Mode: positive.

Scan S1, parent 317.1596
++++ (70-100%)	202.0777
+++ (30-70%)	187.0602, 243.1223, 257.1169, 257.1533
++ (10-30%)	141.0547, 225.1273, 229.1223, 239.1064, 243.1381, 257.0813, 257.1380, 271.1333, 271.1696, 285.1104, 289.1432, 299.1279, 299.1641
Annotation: Likely calcium adduct ion: CaC10H28N3O4Na+. Estimated probability 0.50. Elutes at 7.2 min.

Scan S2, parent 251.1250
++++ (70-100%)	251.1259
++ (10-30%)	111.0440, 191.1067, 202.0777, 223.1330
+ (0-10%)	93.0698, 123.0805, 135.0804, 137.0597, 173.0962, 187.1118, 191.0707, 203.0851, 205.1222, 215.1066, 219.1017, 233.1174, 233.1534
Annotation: C12H20NaO4+; most likely C12H20O4 as [M+Na]+. No structure assigned. This ion alone may not settle the call. Estimated probability 0.88. Elutes at 7.5 min.
Peaks:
- 251.1259: C12H20NaO4+ (precursor)
- 191.1067: C12H15O2+
- 173.0962: C12H13O+
- 137.0597: C8H9O2+
- 135.0804: C9H11O+
- 123.0805: C8H11O+
- 111.0440: C6H7O2+
- 93.0698: C7H9+

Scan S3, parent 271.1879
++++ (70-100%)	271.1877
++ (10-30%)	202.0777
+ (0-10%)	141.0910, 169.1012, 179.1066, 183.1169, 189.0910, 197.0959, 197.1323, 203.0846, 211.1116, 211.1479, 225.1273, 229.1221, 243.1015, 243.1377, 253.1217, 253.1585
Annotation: Best ion formula, uncertain: C13H28NaO4+. This ion alone may not settle the call. Elutes at 7.4 min.

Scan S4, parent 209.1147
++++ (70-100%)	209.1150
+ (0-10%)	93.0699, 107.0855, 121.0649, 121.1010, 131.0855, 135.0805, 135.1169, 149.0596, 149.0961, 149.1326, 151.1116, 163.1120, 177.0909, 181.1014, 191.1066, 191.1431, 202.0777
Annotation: C10H18NaO3+; most likely C10H18O3 as [M+Na]+. No structure assigned. Estimated probability 0.72. Elutes at 7.2 min.
Peaks:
- 209.1150: C10H18NaO3+ (precursor)
- 151.1116: C10H15O+
- 149.0961: C10H13O+
- 135.1169: C10H15+
- 135.0805: C9H11O+
- 131.0855: C10H11+
- 121.1010: C9H13+
- 121.0649: C8H9O+
- 107.0855: C8H11+
- 93.0699: C7H9+

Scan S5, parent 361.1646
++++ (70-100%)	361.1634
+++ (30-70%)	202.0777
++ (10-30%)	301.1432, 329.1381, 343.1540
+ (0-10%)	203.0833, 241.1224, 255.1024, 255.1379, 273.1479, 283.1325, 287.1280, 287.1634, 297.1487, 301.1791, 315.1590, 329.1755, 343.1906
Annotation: The ion is C20H25O6+. May be an in-source fragment. Estimated probability 1.00. Elutes at 7.4 min.
Peaks:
- 361.1634: C20H25O6+ (precursor)
- 343.1540: C20H23O5+
- 329.1381: C19H21O5+
- 315.1590: C19H23O4+
- 301.1432: C18H21O4+
- 297.1487: C19H21O3+
- 287.1634: C18H23O3+
- 287.1280: C17H19O4+
- 283.1325: C18H19O3+
- 273.1479: C17H21O3+
- 255.1379: C17H19O2+
- 255.1024: C16H15O3+
- 241.1224: C16H17O2+

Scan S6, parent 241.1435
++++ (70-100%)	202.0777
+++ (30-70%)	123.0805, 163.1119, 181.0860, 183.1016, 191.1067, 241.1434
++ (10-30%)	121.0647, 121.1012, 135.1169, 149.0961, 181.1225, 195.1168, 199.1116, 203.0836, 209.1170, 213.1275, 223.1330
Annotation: The ion is C13H21O4+. Estimated probability 0.91. Elutes at 7.4 min.
Peaks:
- 241.1434: C13H21O4+ (precursor)
- 223.1330: C13H19O3+
- 209.1170: C12H17O3+
- 191.1067: C12H15O2+
- 183.1016: C10H15O3+
- 181.1225: C11H17O2+
- 181.0860: C10H13O3+
- 163.1119: C11H15O+
- 149.0961: C10H13O+
- 135.1169: C10H15+
- 123.0805: C8H11O+
- 121.1012: C9H13+
- 121.0647: C8H9O+
Ranked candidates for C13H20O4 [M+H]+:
- methyl 7-(3-hydroxy-5-oxocyclopenten-1-yl)heptanoate, COC(=O)CCCCCCC1=CC(O)CC1=O (0.07)
- Zopfiellin B, COC(=O)CCC(C)C1=CC(=O)C(C)(O)CC1 (0.04)
- none of these (0.89)

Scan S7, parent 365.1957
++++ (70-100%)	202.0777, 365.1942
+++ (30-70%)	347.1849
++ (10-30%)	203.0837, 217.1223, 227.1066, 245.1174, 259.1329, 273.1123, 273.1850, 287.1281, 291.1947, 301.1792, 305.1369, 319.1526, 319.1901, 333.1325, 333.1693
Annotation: The ion is C20H29O6+. Estimated probability 0.99. Elutes at 7.4 min.
Peaks:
- 365.1942: C20H29O6+ (precursor)
- 347.1849: C20H27O5+
- 333.1693: C19H25O5+
- 319.1901: C19H27O4+
- 301.1792: C19H25O3+
- 291.1947: C18H27O3+
- 287.1281: C17H19O4+
- 273.1850: C18H25O2+
- 259.1329: C16H19O3+
- 245.1174: C15H17O3+
- 217.1223: C14H17O2+

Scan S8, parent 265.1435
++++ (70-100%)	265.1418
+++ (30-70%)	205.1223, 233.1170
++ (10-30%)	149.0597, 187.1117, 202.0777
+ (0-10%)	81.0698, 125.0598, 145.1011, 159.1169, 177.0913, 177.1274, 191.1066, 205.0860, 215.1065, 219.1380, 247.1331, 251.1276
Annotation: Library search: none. Formula: undetermined. Neutral losses: H2O to 247.1331, CH4O to 233.1170, C2H4O2 to 205.1223. By mass alone: 159.1169 C12H15+, 145.1011 C11H13+, 125.0598 C7H9O2+, 81.0698 C6H9+. Elutes at 7.4 min.

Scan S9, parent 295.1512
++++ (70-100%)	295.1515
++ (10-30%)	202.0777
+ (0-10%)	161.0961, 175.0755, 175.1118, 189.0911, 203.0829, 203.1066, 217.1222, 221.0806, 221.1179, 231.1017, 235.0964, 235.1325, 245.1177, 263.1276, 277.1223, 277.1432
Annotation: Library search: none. Formula: undetermined. Elutes at 7.4 min.

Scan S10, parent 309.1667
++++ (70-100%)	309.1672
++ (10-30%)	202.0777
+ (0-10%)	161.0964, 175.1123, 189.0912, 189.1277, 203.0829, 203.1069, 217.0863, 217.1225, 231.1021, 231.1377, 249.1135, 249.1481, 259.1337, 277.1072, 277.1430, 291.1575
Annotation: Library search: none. Formula: undetermined. Elutes at 7.6 min.

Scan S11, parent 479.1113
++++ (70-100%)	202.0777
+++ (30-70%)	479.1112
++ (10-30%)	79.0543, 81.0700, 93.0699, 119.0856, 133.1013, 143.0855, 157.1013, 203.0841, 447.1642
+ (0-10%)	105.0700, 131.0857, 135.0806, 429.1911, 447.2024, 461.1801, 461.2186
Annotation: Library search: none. Formula: undetermined. By mass alone: 157.1013 C12H13+, 143.0855 C11H11+, 135.0806 C9H11O+, 133.1013 C10H13+, 131.0857 C10H11+, 119.0856 C9H11+, 105.0700 C8H9+, 93.0699 C7H9+, 81.0700 C6H9+, 79.0543 C6H7+. Elutes at 7.4 min.

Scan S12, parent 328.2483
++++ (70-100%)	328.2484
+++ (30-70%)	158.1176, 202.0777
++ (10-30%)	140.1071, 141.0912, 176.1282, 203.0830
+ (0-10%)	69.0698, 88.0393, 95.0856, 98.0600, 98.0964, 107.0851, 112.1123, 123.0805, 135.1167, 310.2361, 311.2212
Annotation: The ion is C18H34NO4+. Estimated probability 1.00. Elutes at 7.4 min.
Peaks:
- 328.2484: C18H34NO4+ (precursor)
- 311.2212: C18H31O4+
- 176.1282: C8H18NO3+
- 158.1176: C8H16NO2+
- 141.0912: C8H13O2+
- 140.1071: C8H14NO+
- 123.0805: C8H11O+
- 98.0964: C6H12N+
- 95.0856: C7H11+

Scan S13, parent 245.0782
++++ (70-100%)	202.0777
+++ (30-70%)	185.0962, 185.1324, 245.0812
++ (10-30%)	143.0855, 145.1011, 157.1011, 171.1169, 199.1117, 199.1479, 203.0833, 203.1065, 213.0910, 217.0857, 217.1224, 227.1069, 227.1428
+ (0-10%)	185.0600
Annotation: The ion is C12H14NaO4+. This ion alone may not settle the call. Elutes at 7.4 min.

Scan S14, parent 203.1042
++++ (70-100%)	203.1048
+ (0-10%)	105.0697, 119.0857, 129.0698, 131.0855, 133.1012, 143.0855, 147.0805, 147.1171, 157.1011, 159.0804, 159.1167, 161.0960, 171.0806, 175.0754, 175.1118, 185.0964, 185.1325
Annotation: The ion is C11H16NaO2+. This ion alone may not settle the call. Elutes at 7.3 min.

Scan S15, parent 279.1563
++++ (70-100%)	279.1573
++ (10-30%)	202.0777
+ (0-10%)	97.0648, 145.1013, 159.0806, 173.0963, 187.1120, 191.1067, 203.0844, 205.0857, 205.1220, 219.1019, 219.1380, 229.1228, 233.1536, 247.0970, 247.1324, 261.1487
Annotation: Best ion formula, uncertain: C14H24NaO4+. This ion alone may not settle the call. Elutes at 7.6 min.

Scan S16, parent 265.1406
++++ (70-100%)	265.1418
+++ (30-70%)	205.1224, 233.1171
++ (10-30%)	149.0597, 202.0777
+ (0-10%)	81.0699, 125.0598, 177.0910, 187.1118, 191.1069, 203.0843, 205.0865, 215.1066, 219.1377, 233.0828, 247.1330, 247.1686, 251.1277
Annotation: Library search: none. Formula: undetermined. By mass alone: 125.0598 C7H9O2+, 81.0699 C6H9+. Elutes at 7.4 min.

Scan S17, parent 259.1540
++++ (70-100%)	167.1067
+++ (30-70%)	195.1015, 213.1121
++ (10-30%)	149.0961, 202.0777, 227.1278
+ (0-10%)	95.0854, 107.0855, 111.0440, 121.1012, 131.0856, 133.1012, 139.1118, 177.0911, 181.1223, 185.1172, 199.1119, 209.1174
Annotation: [M+H]+ of C13H22O5; a weak lead is dimethyl 4-oxoundecanedioate, COC(=O)CCCCCCC(=O)CCC(=O)OC or something close to it. Estimated probability 0.51. Elutes at 7.6 min.
Peaks:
- 227.1278: C12H19O4+
- 213.1121: C11H17O4+
- 195.1015: C11H15O3+
- 181.1223: C11H17O2+
- 177.0911: C11H13O2+
- 167.1067: C10H15O2+
- 149.0961: C10H13O+
- 139.1118: C9H15O+
- 131.0856: C10H11+
- 121.1012: C9H13+
- 107.0855: C8H11+
- 95.0854: C7H11+
Ranked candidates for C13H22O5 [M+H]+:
- dimethyl 4-oxoundecanedioate, COC(=O)CCCCCCC(=O)CCC(=O)OC (0.14)
- none of these (0.86)

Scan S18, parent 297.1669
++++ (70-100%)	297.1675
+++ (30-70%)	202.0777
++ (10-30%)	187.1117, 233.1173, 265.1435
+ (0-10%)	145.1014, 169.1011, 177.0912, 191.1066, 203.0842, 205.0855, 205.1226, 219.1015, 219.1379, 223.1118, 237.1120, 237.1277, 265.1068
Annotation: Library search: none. Formula: undetermined. By mass alone: 169.1011 C13H13+, 145.1014 C11H13+. Elutes at 7.5 min.

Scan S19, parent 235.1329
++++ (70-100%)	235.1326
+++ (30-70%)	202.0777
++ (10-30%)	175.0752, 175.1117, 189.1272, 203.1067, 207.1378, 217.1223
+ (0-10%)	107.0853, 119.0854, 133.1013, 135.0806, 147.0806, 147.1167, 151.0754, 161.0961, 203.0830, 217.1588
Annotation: C14H19O3+; most likely C14H18O3 as [M+H]+. No structure assigned. Estimated probability 0.72. Elutes at 7.3 min.
Peaks:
- 235.1326: C14H19O3+ (precursor)
- 217.1223: C14H17O2+
- 207.1378: C13H19O2+
- 203.1067: C13H15O2+
- 189.1272: C13H17O+
- 175.1117: C12H15O+
- 175.0752: C11H11O2+
- 161.0961: C11H13O+
- 151.0754: C9H11O2+
- 147.1167: C11H15+
- 147.0806: C10H11O+
- 135.0806: C9H11O+
- 133.1013: C10H13+
- 119.0854: C9H11+
- 107.0853: C8H11+
Ranked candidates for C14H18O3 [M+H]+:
- CC1(C)CC2CC(C=O)=C3COC(=O)CC32C1 (0.04)
- CC1=C2C(=O)OC3CCC(C)(C)C(=CO1)C23C (0.03)
- CC(C)C12CCC(C)(CC1)C1=C2C(=O)OC1=O (0.03)
- none of these (0.90)

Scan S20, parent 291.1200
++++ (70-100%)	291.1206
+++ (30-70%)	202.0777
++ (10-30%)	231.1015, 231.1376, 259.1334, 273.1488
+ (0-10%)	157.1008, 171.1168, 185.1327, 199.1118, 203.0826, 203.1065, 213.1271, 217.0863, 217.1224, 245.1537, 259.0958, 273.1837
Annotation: The ion is C14H20NaO5+. This ion alone may not settle the call. Elutes at 7.6 min.

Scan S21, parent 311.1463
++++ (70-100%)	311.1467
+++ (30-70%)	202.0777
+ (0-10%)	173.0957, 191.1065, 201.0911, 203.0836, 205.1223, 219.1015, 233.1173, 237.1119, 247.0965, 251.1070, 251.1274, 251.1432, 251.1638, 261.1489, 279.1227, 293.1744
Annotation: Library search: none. Formula: undetermined. By mass alone: 173.0957 C12H13O+. Elutes at 7.5 min.

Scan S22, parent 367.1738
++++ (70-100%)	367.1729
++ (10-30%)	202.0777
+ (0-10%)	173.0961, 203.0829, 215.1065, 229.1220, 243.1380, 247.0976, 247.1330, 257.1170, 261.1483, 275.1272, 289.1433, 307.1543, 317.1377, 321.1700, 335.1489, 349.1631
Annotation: C19H27O7+; most likely C19H26O7 as [M+H]+. No structure assigned. Estimated probability 0.85. Elutes at 7.3 min.
Peaks:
- 367.1729: C19H27O7+ (precursor)
- 335.1489: C18H23O6+
- 321.1700: C18H25O5+
- 317.1377: C18H21O5+
- 307.1543: C17H23O5+
- 289.1433: C17H21O4+
- 275.1272: C16H19O4+
- 261.1483: C16H21O3+
- 257.1170: C16H17O3+
- 247.1330: C15H19O3+
- 243.1380: C16H19O2+
- 229.1220: C15H17O2+
- 215.1065: C14H15O2+
- 173.0961: C12H13O+

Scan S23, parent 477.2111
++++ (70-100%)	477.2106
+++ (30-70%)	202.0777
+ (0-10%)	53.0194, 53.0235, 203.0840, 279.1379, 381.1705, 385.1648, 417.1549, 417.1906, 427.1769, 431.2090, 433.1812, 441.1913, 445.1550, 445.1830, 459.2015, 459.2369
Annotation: Best ion formula, uncertain: C25H33O9+. A better scan would help confirm this. Estimated probability 0.57. Elutes at 7.5 min.
Peaks:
- 477.2106: C25H33O9+ (precursor)
- 459.2015: C25H31O8+
- 441.1913: C25H29O7+
- 417.1906: C23H29O7+
- 417.1549: C22H25O8+
- 385.1648: C22H25O6+
- 381.1705: C23H25O5+
- 279.1379: C19H19O2+

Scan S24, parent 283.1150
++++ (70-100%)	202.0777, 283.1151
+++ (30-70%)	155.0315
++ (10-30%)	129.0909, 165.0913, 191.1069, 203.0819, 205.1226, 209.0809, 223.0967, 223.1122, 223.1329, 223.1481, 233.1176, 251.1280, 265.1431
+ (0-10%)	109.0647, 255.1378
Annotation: The ion is C12H20NaO6+. This ion alone may not settle the call. Elutes at 7.3 min.

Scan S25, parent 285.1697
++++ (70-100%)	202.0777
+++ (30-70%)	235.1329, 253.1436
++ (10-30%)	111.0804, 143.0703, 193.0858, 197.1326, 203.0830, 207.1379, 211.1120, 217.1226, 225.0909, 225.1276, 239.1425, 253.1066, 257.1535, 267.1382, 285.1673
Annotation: Best ion formula, uncertain: C15H25O5+. Elutes at 7.3 min.

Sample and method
Listed for the study as a whole: Synechococcus, environmental samples
Instrument: Orbitrap Exploris 480
Material: DOM extract with medium algal extract (15 ug)
Method: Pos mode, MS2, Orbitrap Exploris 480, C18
Project: DOM Interlab Ring Trial LCMS - Lab 26
